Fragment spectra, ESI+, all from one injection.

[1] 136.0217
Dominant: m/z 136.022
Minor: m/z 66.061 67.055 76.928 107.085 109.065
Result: Tentative composition C7H6NS+. RT = 4.6 min

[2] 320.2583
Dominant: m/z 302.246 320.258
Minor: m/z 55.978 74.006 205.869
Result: Composition C20H34NO2+; not identified further. A better scan would help confirm this. RT = 4.8 min

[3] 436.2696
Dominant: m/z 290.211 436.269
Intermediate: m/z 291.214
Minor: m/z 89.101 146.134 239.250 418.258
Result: C24H38NO6+; most likely C24H37NO6 as [M+H]+. No structure assigned. Estimated probability 0.76. RT = 4.0 min.
Annotated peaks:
- m/z 436.269 precursor
- m/z 418.258 C24H36NO5+ (H2O lost)
- m/z 290.211 C18H28NO2+ (C6H10O4 lost)

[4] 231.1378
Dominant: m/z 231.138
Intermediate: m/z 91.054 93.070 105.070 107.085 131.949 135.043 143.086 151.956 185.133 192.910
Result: [M+H]+ of C15H18O2, probably Dehydrocostus lactone, C=C1C(=O)OC2C1CCC(=C)C1CCC(=C)C12. Estimated probability 0.75. RT = 4.6 min.
Annotated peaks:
- m/z 231.138 precursor
- m/z 185.133 C14H17+ (CH2O2 lost)
- m/z 143.086 C11H11+ (C4H8O2 lost)
- m/z 135.043 C8H7O2+ (C7H12 lost)
- m/z 107.085 C8H11+ (C7H8O2 lost)
- m/z 105.070 C8H9+ (C7H10O2 lost)
- m/z 93.070 C7H9+ (C8H10O2 lost)
- m/z 91.054 C7H7+ (C8H12O2 lost)
Structure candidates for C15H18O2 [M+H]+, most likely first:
- Dehydrocostus lactone, C=C1C(=O)OC2C1CCC(=C)C1CCC(=C)C12, p=0.75
- none of these, p=0.25

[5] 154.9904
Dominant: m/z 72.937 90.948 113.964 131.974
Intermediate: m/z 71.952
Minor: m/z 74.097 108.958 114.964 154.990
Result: Reads as inorganic or metal-containing ion. Estimated probability 0.80. RT = 4.3 min

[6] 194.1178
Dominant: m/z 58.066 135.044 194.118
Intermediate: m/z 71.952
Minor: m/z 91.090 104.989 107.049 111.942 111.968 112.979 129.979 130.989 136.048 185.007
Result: Tentatively (4-carboxyphenyl)methyl-trimethylazanium, C[N+](C)(C)Cc1ccc(C(=O)O)cc1 (C11H16NO2, [M]+). Estimated probability 0.57. RT = 4.2 min.
Annotated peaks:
- m/z 194.118 precursor
- m/z 135.044 C8H7O2+ (C3H9N lost)
- m/z 58.066 C3H8N+ (C8H8O2 lost)
Structure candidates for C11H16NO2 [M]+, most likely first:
- (4-carboxyphenyl)methyl-trimethylazanium, C[N+](C)(C)Cc1ccc(C(=O)O)cc1, p=0.57
- (3-carboxyphenyl)methyl-trimethylazanium, C[N+](C)(C)Cc1cccc(C(=O)O)c1, p=0.06
- none of these, p=0.37

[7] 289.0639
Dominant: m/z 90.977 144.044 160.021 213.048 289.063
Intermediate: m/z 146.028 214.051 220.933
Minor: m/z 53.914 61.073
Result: Tentative composition C14H13N2O3S+. Estimated probability 0.52. RT = 4.0 min.
Annotated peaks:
- m/z 289.063 precursor
- m/z 213.048 C12H9N2S+ (C2H4O3 lost)
- m/z 160.021 C9H6NS+ (C5H7NO3 lost)
- m/z 146.028 C5H8NO2S+ (C9H5NO lost)
- m/z 144.044 C9H6NO+ (C5H7NO2S lost)

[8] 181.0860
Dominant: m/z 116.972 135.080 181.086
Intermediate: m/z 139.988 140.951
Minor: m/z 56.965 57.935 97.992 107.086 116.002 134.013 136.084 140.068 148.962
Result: C10H13O3+; most likely C10H12O3 as [M+H]+. No structure assigned. A better scan would help confirm this. Estimated probability 0.89. RT = 4.7 min.
Annotated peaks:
- m/z 181.086 precursor
- m/z 135.080 C9H11O+ (CH2O2 lost)

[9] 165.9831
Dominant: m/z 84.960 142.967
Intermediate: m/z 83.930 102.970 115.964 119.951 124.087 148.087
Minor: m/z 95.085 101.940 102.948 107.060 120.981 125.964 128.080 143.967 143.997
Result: Reads as inorganic or metal-containing ion. Estimated probability 0.80. RT = 4.7 min

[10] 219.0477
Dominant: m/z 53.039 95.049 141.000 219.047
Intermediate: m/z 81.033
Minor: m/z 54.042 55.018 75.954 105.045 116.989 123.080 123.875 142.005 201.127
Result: [M+H]+ of C12H10O2S, probably Diphenylsulfone, O=S(=O)(c1ccccc1)c1ccccc1. Likely class: Benzene and substituted derivatives. Estimated probability 0.88. RT = 4.7 min.
Annotated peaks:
- m/z 219.047 precursor
- m/z 141.000 C6H5O2S+ from *S(=O)(=O)c1ccccc1
- m/z 95.049 C6H7O+ (C6H4OS lost)
- m/z 81.033 C5H5O+ (C7H6OS lost)
- m/z 53.039 C4H5+ (C8H6O2S lost)
Structure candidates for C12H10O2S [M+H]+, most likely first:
- Diphenylsulfone, O=S(=O)(c1ccccc1)c1ccccc1, p=0.88
- none of these, p=0.12

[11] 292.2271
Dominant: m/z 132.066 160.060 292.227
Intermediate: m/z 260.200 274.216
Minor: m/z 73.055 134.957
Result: Tentative composition C18H30NO2+. A better scan would help confirm this. RT = 4.5 min

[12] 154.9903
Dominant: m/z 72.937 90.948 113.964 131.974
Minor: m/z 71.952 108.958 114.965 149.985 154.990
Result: Reads as inorganic or metal-containing ion. Estimated probability 0.80. RT = 4.8 min

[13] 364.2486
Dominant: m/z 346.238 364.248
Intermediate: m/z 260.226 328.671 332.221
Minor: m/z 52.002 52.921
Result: Tentative composition C21H34NO4+. Estimated probability 0.83. RT = 4.1 min.
Annotated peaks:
- m/z 364.248 precursor
- m/z 346.238 C21H32NO3+ (H2O lost)
- m/z 332.221 C20H30NO3+ (CH4O lost)
Structure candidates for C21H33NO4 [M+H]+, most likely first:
- Cardiopetalidine, CCN1CC2(C)CCC(O)C34C5CC6CCC(O)(C5C6O)C(O)(CC23)C14, p=0.11
- COc1cc2c(cc1OCCCO)CCN1CC(CC(C)C)C(O)CC21, p=0.04
- CCN1CC2(C)CCC(O)C34C1C(CC23)C1(O)CC2(OC)CC4C21CO, p=0.04
- none of these, p=0.81

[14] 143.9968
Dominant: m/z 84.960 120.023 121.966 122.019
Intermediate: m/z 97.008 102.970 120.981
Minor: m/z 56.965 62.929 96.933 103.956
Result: Reads as inorganic or metal-containing ion. A better scan would help confirm this. Estimated probability 0.78. RT = 4.0 min

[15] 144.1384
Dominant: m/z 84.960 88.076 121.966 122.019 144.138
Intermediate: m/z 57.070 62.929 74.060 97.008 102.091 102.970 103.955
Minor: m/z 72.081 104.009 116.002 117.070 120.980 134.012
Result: Composition C8H18NO+; not identified further. RT = 4.0 min

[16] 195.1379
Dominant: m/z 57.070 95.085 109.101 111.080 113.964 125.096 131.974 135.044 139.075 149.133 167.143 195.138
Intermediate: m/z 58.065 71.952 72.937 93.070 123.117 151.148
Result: C12H19O2+; most likely C12H18O2 as [M+H]+. No structure assigned. Estimated probability 0.73. RT = 4.8 min.
Annotated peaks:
- m/z 195.138 precursor
- m/z 167.143 C11H19O+ (CO lost)
- m/z 151.148 C11H19+ (CO2 lost)
- m/z 149.133 C11H17+ (CH2O2 lost)
- m/z 139.075 C8H11O2+ (C4H8 lost)
- m/z 125.096 C8H13O+ (C4H6O lost)
- m/z 123.117 C9H15+ (C3H4O2 lost)
- m/z 111.080 C7H11O+ (C5H8O lost)
- m/z 109.101 C8H13+ (C4H6O2 lost)
- m/z 95.085 C7H11+ (C5H8O2 lost)
- m/z 93.070 C7H9+ (C5H10O2 lost)
- m/z 57.070 C4H9+ (C8H10O2 lost)

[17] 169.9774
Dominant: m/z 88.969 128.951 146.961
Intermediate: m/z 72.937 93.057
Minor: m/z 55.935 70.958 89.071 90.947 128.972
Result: Reads as inorganic or metal-containing ion. Estimated probability 0.80. RT = 4.9 min

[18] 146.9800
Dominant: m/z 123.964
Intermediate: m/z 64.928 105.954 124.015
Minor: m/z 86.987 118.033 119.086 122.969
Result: Reads as inorganic or metal-containing ion. Estimated probability 0.80. RT = 4.6 min

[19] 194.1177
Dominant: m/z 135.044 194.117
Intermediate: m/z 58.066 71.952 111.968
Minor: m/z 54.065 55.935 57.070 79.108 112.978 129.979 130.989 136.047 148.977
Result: C11H16NO2+; most likely C11H16NO2 as [M]+. No structure assigned. Estimated probability 0.80. RT = 4.7 min.
Annotated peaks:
- m/z 194.117 precursor
- m/z 135.044 C8H7O2+ (C3H9N lost)
- m/z 58.066 C3H8N+ (C8H8O2 lost)
Structure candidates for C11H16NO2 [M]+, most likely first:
- (4-carboxyphenyl)methyl-trimethylazanium, C[N+](C)(C)Cc1ccc(C(=O)O)cc1, p=0.48
- (3-carboxyphenyl)methyl-trimethylazanium, C[N+](C)(C)Cc1cccc(C(=O)O)c1, p=0.03
- none of these, p=0.49

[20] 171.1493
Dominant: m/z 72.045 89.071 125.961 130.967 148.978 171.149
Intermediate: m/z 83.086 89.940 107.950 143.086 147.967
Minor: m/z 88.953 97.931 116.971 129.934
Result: Tentatively 3-Cyclohexyl-1,1-dimethylurea, CN(C)C(=O)NC1CCCCC1 (C9H18N2O, [M+H]+). Estimated probability 0.59. RT = 4.4 min.
Annotated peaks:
- m/z 171.149 precursor
- m/z 89.071 C3H9N2O+ (C6H10 lost)
- m/z 83.086 C6H11+ (C3H8N2O lost)
- m/z 72.045 C3H6NO+ (C6H13N lost)
Structure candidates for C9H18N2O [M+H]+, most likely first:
- 3-Cyclohexyl-1,1-dimethylurea, CN(C)C(=O)NC1CCCCC1, p=0.59
- none of these, p=0.41

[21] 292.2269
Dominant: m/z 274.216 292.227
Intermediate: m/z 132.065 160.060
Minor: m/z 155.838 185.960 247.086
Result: Tentative composition C18H30NO2+. Estimated probability 0.66. RT = 4.0 min.
Annotated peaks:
- m/z 292.227 precursor
- m/z 274.216 C18H28NO+ (H2O lost)

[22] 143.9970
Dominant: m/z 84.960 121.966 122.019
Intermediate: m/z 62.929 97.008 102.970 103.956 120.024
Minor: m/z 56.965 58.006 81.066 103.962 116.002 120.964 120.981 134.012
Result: Reads as inorganic or metal-containing ion. A better scan would help confirm this. Estimated probability 0.78. RT = 4.5 min

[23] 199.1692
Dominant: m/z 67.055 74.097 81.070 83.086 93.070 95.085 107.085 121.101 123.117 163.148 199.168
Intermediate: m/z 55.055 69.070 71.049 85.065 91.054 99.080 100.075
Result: Precursor loses 2 H2O to 163.148. Low-mass fragments fit 123.117 C9H15+, 99.080 C6H11O+, 95.085 C7H11+, 85.065 C5H9O+, 83.086 C6H11+, 81.070 C6H9+, 71.049 C4H7O+, 69.070 C5H9+, 67.055 C5H7+. RT = 4.9 min

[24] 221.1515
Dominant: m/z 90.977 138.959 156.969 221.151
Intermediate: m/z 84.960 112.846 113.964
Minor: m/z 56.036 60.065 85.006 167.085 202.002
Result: Composition C12H22NaO2+; not identified further. This ion alone may not settle the call. RT = 4.9 min

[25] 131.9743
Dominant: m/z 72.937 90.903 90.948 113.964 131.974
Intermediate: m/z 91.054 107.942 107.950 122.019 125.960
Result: Reads as inorganic or metal-containing ion. Estimated probability 0.80. RT = 4.2 min

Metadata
Sample origin: Mus musculus
Instrument: Q Exactive
Run details: setting: normal light:dark cycle; treatment: vehicle (borate-buffered saline); material: blood plasma; strain: C57BL/6N; latitude and longitude as deposited: 40.10 N, 107.25 W; time: day 64; method: C18 reverse phase, positive mode, Q Exactive; social defeat: yes
Data set: ONR Primary - plasma
MassIVE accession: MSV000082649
